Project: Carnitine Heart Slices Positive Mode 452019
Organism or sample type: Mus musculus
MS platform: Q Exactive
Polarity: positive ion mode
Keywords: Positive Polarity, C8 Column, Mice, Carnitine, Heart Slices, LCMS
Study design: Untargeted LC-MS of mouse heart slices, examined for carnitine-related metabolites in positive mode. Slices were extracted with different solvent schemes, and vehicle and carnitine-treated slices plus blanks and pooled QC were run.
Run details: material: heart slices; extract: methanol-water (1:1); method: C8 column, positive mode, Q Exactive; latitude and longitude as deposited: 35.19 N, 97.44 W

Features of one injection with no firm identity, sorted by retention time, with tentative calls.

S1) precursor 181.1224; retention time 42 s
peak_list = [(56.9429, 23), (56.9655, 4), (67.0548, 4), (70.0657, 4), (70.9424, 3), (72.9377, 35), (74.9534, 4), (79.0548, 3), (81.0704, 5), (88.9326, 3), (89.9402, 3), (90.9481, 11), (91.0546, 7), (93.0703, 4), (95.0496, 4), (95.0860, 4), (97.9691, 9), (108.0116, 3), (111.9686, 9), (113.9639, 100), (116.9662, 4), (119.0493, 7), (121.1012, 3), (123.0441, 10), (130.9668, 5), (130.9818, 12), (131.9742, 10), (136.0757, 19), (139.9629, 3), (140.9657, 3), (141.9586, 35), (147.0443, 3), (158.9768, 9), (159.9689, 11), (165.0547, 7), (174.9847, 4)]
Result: Ion formula probably C11H17O2+. The call may need more than this one scan. Much of the strong signal is not assigned to this ion.

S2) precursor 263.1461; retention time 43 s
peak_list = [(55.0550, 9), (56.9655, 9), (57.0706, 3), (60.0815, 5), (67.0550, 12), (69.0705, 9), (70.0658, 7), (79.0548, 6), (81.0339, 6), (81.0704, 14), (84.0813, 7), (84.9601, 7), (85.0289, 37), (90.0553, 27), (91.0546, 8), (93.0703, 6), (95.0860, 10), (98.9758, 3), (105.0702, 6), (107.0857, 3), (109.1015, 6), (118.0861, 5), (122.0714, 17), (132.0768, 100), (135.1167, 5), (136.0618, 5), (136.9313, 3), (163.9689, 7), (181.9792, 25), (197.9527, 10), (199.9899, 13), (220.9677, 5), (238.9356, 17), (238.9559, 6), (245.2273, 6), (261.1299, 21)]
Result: [2M+H]+ of C4H9N3O2, probably Creatine, CN(CC(=O)O)C(=N)N. Another ion of the same compound would help confirm this. Confidence 0.76.
Peak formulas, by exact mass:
55.0550 C4H7+
60.0815 C3H10N+
70.0658 C4H8N+ (C4H11N5O4 lost)
84.0813 C5H10N+ (C3H9N5O4 lost)
85.0289 C4H5O2+ (C4H14N6O2 lost)
90.0553 C3H8NO2+ (C5H11N5O2 lost)
118.0861 C5H12NO2+ (C3H7N5O2 lost)
122.0714 C6H8N3+ (C2H11N3O4 lost)
132.0768 C4H10N3O2+ (C4H9N3O2 lost)
136.0618 C5H6N5+ (C3H13NO4 lost)

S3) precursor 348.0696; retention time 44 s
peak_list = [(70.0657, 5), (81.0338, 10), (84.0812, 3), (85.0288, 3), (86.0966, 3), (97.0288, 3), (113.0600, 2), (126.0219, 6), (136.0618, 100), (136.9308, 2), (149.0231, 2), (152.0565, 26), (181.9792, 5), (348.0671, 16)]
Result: Tentatively adenosine 5'-monophosphate, Nc1ncnc2c1ncn2C1OC(COP(=O)(O)O)C(O)C1O (C10H14N5O7P, [M+H]+). Class: Purine nucleotides. Confidence 0.62.
Peak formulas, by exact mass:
70.0657 C4H8N+
81.0338 C5H5O+
Ranked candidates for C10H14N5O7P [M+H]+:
adenosine 5'-monophosphate, Nc1ncnc2c1ncn2C1OC(COP(=O)(O)O)C(O)C1O (62%)
2'-Adenylic acid, Nc1ncnc2c1ncn2C1OC(CO)C(O)C1OP(=O)(O)O (6%)
3'-AMP, Nc1ncnc2c1ncn2C1OC(CO)C(OP(=O)(O)O)C1O (5%)
none of these (27%)

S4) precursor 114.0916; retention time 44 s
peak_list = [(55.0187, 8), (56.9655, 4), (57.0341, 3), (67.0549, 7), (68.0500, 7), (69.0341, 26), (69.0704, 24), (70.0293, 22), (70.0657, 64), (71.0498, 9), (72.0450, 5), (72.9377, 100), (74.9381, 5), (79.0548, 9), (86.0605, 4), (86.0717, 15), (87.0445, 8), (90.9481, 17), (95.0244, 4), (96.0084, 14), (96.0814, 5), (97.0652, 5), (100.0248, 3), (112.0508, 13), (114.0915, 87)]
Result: Ion C6H12NO+, likely [M+H]+ of C6H11NO; structure open.

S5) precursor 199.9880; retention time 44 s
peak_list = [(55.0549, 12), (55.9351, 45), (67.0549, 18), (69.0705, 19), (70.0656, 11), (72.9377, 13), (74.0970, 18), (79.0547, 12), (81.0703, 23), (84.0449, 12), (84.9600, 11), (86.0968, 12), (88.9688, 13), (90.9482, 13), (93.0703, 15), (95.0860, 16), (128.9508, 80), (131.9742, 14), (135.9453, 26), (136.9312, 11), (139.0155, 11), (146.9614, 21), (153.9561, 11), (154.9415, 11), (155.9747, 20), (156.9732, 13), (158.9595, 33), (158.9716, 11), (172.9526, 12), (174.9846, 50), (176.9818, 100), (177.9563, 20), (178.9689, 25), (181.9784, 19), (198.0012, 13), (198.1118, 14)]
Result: Likely inorganic or metal-containing ion. A better scan would help confirm this. Confidence 0.78.

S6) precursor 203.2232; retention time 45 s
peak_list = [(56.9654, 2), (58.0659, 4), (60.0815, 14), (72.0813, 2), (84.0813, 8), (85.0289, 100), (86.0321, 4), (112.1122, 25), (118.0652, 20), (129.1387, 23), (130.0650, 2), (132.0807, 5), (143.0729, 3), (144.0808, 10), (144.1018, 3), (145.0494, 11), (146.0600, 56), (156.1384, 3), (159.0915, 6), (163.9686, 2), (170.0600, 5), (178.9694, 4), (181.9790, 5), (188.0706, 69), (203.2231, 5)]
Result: The ion is C10H27N4+. Much of the strong signal is not assigned to this ion.

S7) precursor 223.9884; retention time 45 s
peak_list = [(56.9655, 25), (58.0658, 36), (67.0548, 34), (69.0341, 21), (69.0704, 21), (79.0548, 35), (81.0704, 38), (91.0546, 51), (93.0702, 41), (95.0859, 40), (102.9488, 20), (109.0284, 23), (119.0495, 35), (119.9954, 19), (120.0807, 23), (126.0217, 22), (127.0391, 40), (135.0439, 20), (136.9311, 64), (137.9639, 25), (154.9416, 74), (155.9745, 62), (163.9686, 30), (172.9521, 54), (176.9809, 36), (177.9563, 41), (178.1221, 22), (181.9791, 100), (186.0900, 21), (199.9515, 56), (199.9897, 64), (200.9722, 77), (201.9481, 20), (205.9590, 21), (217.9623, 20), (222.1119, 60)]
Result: Likely inorganic or metal-containing ion. A better scan would help confirm this. Confidence 0.78.

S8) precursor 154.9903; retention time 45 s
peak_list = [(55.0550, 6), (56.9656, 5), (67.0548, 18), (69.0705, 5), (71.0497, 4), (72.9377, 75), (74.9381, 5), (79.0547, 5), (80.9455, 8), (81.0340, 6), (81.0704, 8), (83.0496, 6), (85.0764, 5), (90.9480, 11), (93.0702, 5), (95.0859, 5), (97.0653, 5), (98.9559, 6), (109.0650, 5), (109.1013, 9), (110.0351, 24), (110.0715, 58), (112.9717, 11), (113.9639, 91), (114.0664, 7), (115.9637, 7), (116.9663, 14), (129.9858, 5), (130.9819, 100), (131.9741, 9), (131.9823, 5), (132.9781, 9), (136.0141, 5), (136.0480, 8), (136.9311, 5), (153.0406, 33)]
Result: Reads as iron adduct ion (FeC4H7N2O+). A better scan would help confirm this. Confidence 0.92.

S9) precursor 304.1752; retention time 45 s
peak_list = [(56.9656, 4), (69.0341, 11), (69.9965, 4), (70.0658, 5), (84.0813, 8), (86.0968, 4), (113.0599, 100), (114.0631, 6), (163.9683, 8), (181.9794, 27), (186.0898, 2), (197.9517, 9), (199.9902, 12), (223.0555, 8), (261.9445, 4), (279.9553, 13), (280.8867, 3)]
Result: [M+NH4]+ of C14H22O6, probably C=C(C)C(=O)OCCOCCOCCOC(=O)C(=C)C. Confidence 0.71.
Peak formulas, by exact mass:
69.0341 C4H5O+
113.0599 C6H9O2+ (C8H17NO4 lost)
Ranked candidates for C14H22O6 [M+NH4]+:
C=C(C)C(=O)OCCOCCOCCOC(=O)C(=C)C (71%)
none of these (29%)

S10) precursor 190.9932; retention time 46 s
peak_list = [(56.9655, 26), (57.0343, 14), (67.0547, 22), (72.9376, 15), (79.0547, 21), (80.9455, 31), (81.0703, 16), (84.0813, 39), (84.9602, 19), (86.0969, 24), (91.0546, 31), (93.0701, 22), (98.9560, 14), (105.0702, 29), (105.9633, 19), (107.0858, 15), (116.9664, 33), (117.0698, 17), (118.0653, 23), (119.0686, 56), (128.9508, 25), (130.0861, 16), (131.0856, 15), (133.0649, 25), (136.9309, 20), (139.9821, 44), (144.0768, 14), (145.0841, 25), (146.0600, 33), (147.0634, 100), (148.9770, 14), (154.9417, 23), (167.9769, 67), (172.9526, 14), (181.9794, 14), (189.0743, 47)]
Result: Likely inorganic or metal-containing ion. A better scan would help confirm this. Confidence 0.78.

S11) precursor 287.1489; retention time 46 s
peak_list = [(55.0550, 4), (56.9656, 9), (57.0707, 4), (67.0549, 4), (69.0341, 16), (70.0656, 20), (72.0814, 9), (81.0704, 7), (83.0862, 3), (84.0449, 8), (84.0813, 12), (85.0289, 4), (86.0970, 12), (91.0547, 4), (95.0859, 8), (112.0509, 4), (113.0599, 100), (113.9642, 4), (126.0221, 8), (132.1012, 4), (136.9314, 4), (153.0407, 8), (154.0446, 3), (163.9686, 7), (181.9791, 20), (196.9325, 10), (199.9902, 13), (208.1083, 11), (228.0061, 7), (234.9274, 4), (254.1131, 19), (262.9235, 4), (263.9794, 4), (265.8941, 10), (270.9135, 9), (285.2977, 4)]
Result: By mass alone: 113.0599 C6H9O2+, 95.0859 C7H11+, 86.0970 C5H12N+, 84.0813 C5H10N+, 84.0449 C4H6NO+, 81.0704 C6H9+, 72.0814 C4H10N+, 70.0656 C4H8N+, 69.0341 C4H5O+.

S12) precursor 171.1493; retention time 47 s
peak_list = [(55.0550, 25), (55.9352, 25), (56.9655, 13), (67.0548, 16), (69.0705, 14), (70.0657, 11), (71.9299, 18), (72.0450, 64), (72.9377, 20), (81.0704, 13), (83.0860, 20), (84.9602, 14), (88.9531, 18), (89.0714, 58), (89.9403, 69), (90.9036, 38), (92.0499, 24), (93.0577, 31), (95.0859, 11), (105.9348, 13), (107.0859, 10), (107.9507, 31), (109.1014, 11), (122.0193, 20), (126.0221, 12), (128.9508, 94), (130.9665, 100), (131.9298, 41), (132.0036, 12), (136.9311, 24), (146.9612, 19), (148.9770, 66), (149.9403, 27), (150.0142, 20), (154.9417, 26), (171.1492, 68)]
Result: Ion formula probably C9H19N2O+. A better scan would help confirm this. Much of the strong signal is not assigned to this ion.

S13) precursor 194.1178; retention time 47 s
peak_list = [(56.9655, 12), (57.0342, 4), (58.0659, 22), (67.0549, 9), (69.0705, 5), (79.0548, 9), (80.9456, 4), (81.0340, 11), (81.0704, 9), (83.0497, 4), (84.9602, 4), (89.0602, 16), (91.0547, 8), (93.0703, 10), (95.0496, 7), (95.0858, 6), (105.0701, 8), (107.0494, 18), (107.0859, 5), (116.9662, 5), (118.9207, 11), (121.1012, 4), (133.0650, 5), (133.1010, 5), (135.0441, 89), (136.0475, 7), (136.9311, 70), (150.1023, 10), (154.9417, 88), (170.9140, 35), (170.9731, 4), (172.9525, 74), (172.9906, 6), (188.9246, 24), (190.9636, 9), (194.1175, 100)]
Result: Ion C11H16NO2+, likely [M+H]+ of C11H15NO2; structure open. Much of the strong signal is not assigned to this ion.

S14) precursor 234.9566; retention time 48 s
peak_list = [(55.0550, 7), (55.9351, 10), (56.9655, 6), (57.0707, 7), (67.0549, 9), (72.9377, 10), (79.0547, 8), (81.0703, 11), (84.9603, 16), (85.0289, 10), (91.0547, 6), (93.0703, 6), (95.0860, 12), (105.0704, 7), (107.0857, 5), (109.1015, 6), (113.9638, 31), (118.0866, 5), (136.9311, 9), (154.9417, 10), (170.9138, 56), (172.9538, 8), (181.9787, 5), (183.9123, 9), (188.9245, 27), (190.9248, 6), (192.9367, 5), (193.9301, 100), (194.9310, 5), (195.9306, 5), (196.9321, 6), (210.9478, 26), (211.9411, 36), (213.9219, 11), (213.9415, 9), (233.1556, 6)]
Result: Likely inorganic or metal-containing ion. Confidence 0.80.

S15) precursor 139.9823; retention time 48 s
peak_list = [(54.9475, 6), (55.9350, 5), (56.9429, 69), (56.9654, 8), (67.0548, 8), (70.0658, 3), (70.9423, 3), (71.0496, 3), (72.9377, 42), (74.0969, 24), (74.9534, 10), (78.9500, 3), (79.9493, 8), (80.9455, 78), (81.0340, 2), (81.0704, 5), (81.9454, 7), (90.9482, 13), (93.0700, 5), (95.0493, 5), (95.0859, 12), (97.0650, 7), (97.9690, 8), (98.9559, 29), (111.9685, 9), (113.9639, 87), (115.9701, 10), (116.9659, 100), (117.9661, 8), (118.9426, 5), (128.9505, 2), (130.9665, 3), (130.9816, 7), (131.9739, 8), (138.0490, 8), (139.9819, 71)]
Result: Likely inorganic or metal-containing ion. Confidence 0.80.

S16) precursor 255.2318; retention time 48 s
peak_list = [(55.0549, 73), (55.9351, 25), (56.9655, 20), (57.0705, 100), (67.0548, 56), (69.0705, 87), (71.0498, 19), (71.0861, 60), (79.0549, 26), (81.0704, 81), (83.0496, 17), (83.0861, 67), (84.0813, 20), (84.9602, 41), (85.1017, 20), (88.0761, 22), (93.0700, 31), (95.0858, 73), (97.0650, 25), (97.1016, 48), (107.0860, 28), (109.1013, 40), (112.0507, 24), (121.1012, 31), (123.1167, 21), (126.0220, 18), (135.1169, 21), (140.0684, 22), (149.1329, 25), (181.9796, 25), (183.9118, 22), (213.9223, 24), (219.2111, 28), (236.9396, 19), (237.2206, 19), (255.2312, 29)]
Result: Precursor loses 2 H2O to 219.2111. By mass alone: 123.1167 C9H15+, 109.1013 C8H13+, 97.1016 C7H13+, 97.0650 C6H9O+, 95.0858 C7H11+, 85.1017 C6H13+, 83.0861 C6H11+, 83.0496 C5H7O+, 81.0704 C6H9+, 71.0861 C5H11+, 71.0498 C4H7O+, 69.0705 C5H9+, 67.0548 C5H7+, 57.0705 C4H9+, 55.0549 C4H7+.
